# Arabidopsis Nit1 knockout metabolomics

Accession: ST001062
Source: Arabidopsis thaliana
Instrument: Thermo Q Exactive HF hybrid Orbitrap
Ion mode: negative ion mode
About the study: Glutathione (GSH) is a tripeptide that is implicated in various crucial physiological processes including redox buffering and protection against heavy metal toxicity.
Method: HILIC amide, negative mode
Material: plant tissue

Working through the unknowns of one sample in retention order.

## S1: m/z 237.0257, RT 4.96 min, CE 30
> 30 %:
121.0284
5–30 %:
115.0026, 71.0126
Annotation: Best ion formula, uncertain: C7H9O9-. Another ion of the same compound would help confirm this. The spectrum may be mixed.

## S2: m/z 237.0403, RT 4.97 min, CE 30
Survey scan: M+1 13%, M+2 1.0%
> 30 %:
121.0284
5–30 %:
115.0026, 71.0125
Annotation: [M-H]- of C11H10O6; best candidate, uncertain: 2-(benzoyloxy)butanedioic acid, O=C(O)CC(OC(=O)c1ccccc1)C(=O)O. Class: Benzene and substituted derivatives.
Candidates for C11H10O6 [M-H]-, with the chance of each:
  0.70 2-(benzoyloxy)butanedioic acid, O=C(O)CC(OC(=O)c1ccccc1)C(=O)O
  0.30 none of these
Peaks:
  71.0125 = C3H3O2-
  115.0026 = C4H3O4-
  121.0284 = C7H5O2-

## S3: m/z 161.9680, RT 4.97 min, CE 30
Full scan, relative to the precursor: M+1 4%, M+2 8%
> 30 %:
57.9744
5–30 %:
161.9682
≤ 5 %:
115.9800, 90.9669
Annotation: Likely inorganic or metal-containing ion.

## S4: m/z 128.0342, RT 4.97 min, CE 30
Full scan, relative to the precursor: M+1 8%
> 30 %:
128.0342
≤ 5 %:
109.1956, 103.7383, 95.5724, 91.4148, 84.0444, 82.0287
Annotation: The ion is C5H6NO3-.

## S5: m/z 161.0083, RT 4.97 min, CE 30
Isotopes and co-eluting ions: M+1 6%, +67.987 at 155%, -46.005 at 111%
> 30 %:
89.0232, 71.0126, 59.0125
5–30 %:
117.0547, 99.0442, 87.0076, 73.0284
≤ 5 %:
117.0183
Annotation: Best ion formula, uncertain: C5H5O6-.
Peaks:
  59.0125 = C2H3O2-
  71.0126 = C3H3O2- (loss of C2H2O4)
  73.0284 = C3H5O2- (loss of C2O4)
  87.0076 = C3H3O3- (loss of C2H2O3)
  89.0232 = C3H5O3- (loss of C2O3)
  117.0183 = C4H5O4- (loss of CO2)

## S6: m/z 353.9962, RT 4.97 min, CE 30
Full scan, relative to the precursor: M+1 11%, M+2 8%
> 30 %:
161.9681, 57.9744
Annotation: Likely inorganic or metal-containing ion. A better scan would help confirm this.

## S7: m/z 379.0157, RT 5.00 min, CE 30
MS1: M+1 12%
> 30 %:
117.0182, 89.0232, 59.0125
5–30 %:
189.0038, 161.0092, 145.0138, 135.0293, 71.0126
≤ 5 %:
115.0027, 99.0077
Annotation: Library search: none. Ranked ion formulas (unconfirmed): C16H12ClN2O5S- (94% of fragment height). Fragments with one fitting formula: 145.0138 C5H5O5-, 89.0232 C3H5O3-, 71.0126 C3H3O2-, 59.0125 C2H3O2-. Commonly read as 89.0232 (lactate), though other structures fit.

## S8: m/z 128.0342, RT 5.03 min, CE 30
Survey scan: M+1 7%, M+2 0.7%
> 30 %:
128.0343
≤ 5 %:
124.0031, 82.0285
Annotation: Best ion formula, uncertain: C5H6NO3-. A better scan would help confirm this.
Peaks:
  82.0285 = C4H4NO- (loss of CH2O2)
  128.0343 = C5H6NO3- (precursor)

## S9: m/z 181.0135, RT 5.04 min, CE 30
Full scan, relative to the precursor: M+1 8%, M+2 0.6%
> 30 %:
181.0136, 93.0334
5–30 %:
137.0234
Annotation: Ion C8H5O5-, likely [M-H]- of C8H6O5; structure open.
Candidates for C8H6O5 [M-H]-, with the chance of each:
  0.22 2-hydroxyisophthalic acid, O=C(O)c1cccc(C(=O)O)c1O
  0.08 4-Hydroxyisophthalic acid, O=C(O)c1ccc(O)c(C(=O)O)c1
  0.07 5-Hydroxyisophthalic acid, O=C(O)c1cc(O)cc(C(=O)O)c1
  0.06 3-Hydroxyphthalic acid, O=C(O)c1cccc(O)c1C(=O)O
  0.05 2-Hydroxyterephthalic acid, O=C(O)c1ccc(C(=O)O)c(O)c1
  0.52 none of these
Peaks:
  93.0334 = C6H5O- (loss of C2O4)
  137.0234 = C7H5O3- (loss of CO2)
  181.0136 = C8H5O5- (precursor)

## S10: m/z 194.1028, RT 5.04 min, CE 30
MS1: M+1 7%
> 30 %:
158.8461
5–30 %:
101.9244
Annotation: Best ion formula, uncertain: C7H16NO5-. A better scan would help confirm this. Some main peaks are unassigned, so the spectrum may be mixed.

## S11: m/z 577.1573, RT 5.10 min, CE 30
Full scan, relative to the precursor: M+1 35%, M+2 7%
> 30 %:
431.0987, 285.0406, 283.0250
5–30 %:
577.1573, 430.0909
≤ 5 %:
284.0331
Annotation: [M-H]- of C27H30O14; probably Kaempferitrin, CC1OC(Oc2cc(O)c3c(=O)c(OC4OC(C)C(O)C(O)C4O)c(-c4ccc(O)cc4)oc3c2)C(O)C(O)C1O or a near isomer.

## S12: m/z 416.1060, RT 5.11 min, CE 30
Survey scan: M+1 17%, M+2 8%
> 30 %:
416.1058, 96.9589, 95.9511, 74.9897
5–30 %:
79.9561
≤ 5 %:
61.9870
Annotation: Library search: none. Ranked ion formulas (unconfirmed): C14H26NO9S2- (96% of fragment height).

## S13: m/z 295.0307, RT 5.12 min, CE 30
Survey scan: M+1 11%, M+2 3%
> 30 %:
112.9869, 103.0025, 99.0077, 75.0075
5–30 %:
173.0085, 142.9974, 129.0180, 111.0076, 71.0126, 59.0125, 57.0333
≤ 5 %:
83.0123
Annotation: Ion C9H11O11-, likely [M-H]- of C9H12O11; structure open.
Peaks:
  57.0333 = C3H5O-
  59.0125 = C2H3O2-
  71.0126 = C3H3O2-
  75.0075 = C2H3O3-
  83.0123 = C4H3O2-
  99.0077 = C4H3O3-
  103.0025 = C3H3O4-
  111.0076 = C5H3O3-
  112.9869 = C4HO4-
  129.0180 = C5H5O4-
  142.9974 = C5H3O5-
  173.0085 = C6H5O6-

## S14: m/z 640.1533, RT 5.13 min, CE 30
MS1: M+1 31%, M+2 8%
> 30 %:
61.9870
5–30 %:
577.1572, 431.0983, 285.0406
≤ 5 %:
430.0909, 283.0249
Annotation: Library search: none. Ranked ion formulas (unconfirmed): C24H34NO17S- (100% of fragment height); C38H27NO7P- (100% of fragment height); C28H34NO12S2- (100% of fragment height).

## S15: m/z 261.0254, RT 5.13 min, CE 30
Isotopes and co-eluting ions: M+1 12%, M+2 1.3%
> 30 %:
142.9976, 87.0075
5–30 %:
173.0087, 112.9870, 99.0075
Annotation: Ion C9H9O9-, likely [M-H]- of C9H10O9; structure open.
Peaks:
  87.0075 = C3H3O3-
  99.0075 = C4H3O3-
  112.9870 = C4HO4-
  142.9976 = C5H3O5-
  173.0087 = C6H5O6- (loss of C3H4O3)

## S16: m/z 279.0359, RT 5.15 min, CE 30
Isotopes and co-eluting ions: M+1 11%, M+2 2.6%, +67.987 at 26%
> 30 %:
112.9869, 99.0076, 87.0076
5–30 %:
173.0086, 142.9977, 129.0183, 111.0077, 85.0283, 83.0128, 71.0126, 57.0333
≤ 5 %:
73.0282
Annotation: Best ion formula, uncertain: C9H11O10-. Another ion of the same compound would help confirm this.
Peaks:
  57.0333 = C3H5O-
  71.0126 = C3H3O2-
  73.0282 = C3H5O2-
  83.0128 = C4H3O2-
  85.0283 = C4H5O2-
  87.0076 = C3H3O3-
  99.0076 = C4H3O3-
  111.0077 = C5H3O3-
  112.9869 = C4HO4-
  129.0183 = C5H5O4-
  142.9977 = C5H3O5-
  173.0086 = C6H5O6-

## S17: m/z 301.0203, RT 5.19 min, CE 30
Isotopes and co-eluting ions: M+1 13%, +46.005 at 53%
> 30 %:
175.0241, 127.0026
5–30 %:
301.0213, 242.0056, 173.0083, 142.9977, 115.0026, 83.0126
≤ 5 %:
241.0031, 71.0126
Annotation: The ion is C11H9O10-. Another ion of the same compound would help confirm this.

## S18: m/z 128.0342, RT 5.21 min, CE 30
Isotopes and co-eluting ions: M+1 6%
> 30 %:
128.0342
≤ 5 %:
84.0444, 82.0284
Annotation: The ion is C5H6NO3-. Class: Carboxylic acids and derivatives.
Peaks:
  82.0284 = C4H4NO- (loss of CH2O2)
  84.0444 = C4H6NO- (loss of CO2)
  128.0342 = C5H6NO3- (precursor)

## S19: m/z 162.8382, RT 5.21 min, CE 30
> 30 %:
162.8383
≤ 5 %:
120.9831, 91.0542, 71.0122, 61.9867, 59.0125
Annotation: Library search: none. Formula: undetermined.

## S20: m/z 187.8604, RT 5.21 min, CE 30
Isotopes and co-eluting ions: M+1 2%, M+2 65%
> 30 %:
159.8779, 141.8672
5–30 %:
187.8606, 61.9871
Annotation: Likely inorganic or metal-containing ion.

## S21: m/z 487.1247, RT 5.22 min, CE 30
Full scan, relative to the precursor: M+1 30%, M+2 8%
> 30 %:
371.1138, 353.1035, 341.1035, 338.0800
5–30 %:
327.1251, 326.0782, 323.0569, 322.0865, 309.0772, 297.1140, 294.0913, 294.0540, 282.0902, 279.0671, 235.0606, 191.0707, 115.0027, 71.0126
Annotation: The ion is C24H23O11-.

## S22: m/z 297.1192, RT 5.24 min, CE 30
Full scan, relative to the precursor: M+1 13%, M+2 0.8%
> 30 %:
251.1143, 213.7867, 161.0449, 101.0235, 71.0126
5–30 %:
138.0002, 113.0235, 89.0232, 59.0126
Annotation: The ion is C11H21O9-.

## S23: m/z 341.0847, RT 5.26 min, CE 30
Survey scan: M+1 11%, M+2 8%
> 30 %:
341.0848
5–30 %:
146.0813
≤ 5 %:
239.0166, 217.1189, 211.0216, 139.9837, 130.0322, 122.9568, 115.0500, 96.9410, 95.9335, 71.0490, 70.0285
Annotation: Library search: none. Ranked ion formulas (unconfirmed): C11H21N2O6S2- (80% of fragment height). Fragments with one fitting formula: 146.0813 C6H12NO3-, 70.0285 C3H4NO-.

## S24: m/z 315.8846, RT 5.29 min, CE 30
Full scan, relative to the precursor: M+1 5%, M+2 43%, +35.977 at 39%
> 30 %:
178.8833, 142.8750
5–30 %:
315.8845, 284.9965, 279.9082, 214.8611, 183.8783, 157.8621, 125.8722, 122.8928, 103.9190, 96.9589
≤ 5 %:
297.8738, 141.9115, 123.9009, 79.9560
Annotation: Likely inorganic or metal-containing ion.

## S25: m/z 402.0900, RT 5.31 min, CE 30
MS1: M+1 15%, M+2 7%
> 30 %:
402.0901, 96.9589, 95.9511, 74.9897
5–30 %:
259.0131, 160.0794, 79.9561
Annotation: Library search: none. Formula: undetermined.
